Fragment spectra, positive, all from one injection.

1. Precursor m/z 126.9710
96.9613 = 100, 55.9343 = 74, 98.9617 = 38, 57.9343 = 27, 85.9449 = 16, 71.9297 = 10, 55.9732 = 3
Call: Likely inorganic or metal-containing ion. Retention 1.0 min.

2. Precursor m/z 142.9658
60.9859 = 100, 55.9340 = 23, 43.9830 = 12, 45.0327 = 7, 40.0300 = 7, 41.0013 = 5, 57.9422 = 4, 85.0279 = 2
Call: Likely inorganic or metal-containing ion. Retention 1.0 min.

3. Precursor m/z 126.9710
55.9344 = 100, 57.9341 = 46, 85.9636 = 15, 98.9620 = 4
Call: Likely inorganic or metal-containing ion. Retention 1.0 min.

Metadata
Organism or sample type: Aspergillus section Flavi
MS platform: Agilent Quadrupole Time-of-Flight LC/MS
Sample metadata: material: agar culture plugs; medium: Czapek yeast agar (CYA); extract: isopropanol:ethyl acetate (1:3) with 1% formic acid; time: 7 days
Data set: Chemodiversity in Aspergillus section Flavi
